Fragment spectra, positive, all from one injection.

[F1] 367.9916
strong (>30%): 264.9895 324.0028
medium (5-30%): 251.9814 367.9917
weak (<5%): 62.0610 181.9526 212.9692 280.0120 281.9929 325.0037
Likely iron adduct ion: FeC9H14NO11+. Estimated probability 0.80. RT 745 s.

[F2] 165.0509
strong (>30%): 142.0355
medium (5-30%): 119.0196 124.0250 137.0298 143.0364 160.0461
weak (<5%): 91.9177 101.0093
Likely magnesium adduct ion: MgC6H9N2O2+. Estimated probability 0.94. RT 745 s.

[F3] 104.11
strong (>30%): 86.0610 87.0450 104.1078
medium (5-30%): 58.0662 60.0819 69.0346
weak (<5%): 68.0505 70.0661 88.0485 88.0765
By mass alone: 60.0819 C3H10N+, 58.0662 C3H8N+. RT 747 s.

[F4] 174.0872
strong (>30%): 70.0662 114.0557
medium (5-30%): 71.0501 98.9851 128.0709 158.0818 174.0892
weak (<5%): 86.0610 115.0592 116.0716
By mass alone: 114.0557 C5H8NO2+, 71.0501 C4H7O+, 70.0662 C4H8N+. Possible markers: 70.0662 (proline immonium). RT 747 s.

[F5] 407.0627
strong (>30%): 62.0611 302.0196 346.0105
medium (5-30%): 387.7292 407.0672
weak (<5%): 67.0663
By mass alone: 62.0611 C2H8NO+. RT 748 s.

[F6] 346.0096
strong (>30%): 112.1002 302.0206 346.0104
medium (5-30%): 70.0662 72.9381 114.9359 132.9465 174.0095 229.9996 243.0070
Likely iron adduct ion: FeC10H14N2O8+. Estimated probability 0.72. RT 749 s.

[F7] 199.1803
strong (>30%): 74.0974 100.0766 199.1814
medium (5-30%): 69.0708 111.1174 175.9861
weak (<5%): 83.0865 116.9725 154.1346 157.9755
By mass alone: 111.1174 C8H15+, 100.0766 C5H10NO+, 74.0974 C4H12N+, 69.0708 C5H9+. RT 749 s.

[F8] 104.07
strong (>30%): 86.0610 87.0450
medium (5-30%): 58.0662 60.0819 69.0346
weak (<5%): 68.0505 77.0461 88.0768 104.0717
By mass alone: 87.0450 C4H7O2+, 86.0610 C4H8NO+, 60.0819 C3H10N+, 58.0662 C3H8N+. RT 752 s.

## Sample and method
Sample origin: Caulobacter_sp
Acquired on: Q Exactive
Preparation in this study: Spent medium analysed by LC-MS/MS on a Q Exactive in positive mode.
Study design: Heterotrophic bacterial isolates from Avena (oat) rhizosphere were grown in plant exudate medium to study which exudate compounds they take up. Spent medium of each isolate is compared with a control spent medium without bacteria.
Material: spent medium
Treatment: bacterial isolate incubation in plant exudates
Method: Q Exactive, positive mode, LC-MS/MS
Strain: URHA0033
Study: Avena isolates exudates uptake
Keywords: Avena, isolates, exudates, uptake
